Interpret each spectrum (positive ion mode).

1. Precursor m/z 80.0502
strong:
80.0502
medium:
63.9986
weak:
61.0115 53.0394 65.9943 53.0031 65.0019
Losses from the precursor: HCN to 53.0394. By mass alone: 53.0394 C4H5+. Eluted at 5.2 min. Energy setting: 30.

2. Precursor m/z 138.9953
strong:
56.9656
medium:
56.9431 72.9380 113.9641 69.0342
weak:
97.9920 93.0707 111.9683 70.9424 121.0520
Reads as inorganic or metal-containing ion. The spectrum may be mixed. Eluted at 5.2 min. Energy setting: 30.

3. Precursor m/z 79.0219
strong:
79.0219 [precursor] 63.9985 61.0115 [C2H5S+ (loss of H2O)]
medium:
62.0193 56.9657
weak:
62.9907
Ion formula probably C2H7OS+. Eluted at 5.3 min. Energy setting: 30.
Candidates for C2H6OS [M+H]+, with the chance of each: Dimethyl sulfoxide, C[S+](C)[O-], p=0.41; 2-Mercaptoethanol, OCCS, p=0.04; other, p=0.55

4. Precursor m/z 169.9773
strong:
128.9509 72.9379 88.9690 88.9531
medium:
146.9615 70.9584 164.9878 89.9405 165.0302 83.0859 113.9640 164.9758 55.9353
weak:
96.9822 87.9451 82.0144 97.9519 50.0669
Reads as inorganic or metal-containing ion. Eluted at 5.3 min. Energy setting: 30.

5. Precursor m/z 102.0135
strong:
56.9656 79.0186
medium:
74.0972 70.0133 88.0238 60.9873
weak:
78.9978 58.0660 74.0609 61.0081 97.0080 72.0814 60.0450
Not annotated. The spectrum may be mixed. Eluted at 5.3 min. Energy setting: 30.

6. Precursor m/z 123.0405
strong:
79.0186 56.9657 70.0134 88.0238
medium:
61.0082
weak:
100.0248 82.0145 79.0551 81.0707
Reads as magnesium adduct ion (MgC4H7N2O+). Eluted at 5.3 min. Energy setting: 30.

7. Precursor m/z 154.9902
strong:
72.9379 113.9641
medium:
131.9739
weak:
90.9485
Reads as inorganic or metal-containing ion. Eluted at 5.3 min. Energy setting: 30.

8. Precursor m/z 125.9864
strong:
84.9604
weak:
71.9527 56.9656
Reads as inorganic or metal-containing ion. A better scan would help confirm this. Eluted at 5.4 min. Energy setting: 30.

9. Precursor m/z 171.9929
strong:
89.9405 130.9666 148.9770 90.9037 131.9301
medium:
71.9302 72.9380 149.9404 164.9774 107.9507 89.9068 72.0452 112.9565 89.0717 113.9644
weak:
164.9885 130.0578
Reads as inorganic or metal-containing ion. Eluted at 5.4 min. Energy setting: 30.

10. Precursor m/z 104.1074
strong:
104.1075 [precursor] 60.0817 [C3H10N+ (loss of C2H4O)]
weak:
60.9585 81.0151 58.0660 [C3H8N+ (loss of C2H6O)] 72.0099
[M]+ of C5H14NO; probably Choline, C[N+](C)(C)CCO or a near isomer. Likely class: Organonitrogen compounds. Eluted at 5.4 min. Energy setting: 30.
Candidates for C5H14NO [M]+, with the chance of each: Choline, C[N+](C)(C)CCO, p=0.46; other, p=0.54

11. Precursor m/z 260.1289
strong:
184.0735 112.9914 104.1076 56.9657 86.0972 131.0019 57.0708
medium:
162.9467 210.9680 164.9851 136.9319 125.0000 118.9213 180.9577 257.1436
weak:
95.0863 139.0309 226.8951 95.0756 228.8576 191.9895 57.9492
Reads as multiply charged ion. Another ion of the same compound would help confirm this. Eluted at 5.4 min. Energy setting: 30.

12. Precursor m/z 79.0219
strong:
63.9986 79.0219 [precursor] 61.0115 [C2H5S+ (loss of H2O)]
medium:
62.0194
weak:
56.9657 62.9907
Ion formula probably C2H7OS+. Eluted at 5.4 min. Energy setting: 30.
Candidates for C2H6OS [M+H]+, with the chance of each: Dimethyl sulfoxide, C[S+](C)[O-], p=0.41; 2-Mercaptoethanol, OCCS, p=0.04; other, p=0.55

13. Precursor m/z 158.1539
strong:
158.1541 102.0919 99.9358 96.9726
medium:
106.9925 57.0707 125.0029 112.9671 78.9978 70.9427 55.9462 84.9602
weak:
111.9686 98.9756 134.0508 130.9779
Ion formula probably C9H20NO+. Eluted at 5.4 min. Energy setting: 30.

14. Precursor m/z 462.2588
strong:
104.1075 [C5H14NO+] 86.0971 [C5H12N+]
medium:
403.1863 [C17H33NaO7P+ (loss of C3H9N)] 462.2576 [precursor] 146.9821 [C2H5NaO4P+] 257.2111 60.0815 [C3H10N+]
weak:
164.9822
Probably LPC 12:0, C20H42NO7P, as [M+Na]+. Eluted at 5.4 min. Energy setting: 30.

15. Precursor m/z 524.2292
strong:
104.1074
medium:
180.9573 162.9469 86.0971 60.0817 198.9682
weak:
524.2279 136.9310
By mass alone: 104.1074 C5H14NO+, 86.0971 C5H12N+, 60.0817 C3H10N+. Commonly read as 104.1074 (choline), though other structures fit. Tentative formulas, best first: C24H39NNaO8S+ (88% of fragment height). Eluted at 5.4 min. Energy setting: 30.

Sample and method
Species: Homo sapiens
Acquired on: Thermo Q Exactive Orbitrap
Sample: method: positive mode, reversed phase; strain: T24 bladder cancer cell line; time: 24 h; material: cultured cells; sample source: T24 cells; chromatography: Reversed phase; Acquity UPLC HSS T3 (150 x 2.1mm,1.8um)
Project: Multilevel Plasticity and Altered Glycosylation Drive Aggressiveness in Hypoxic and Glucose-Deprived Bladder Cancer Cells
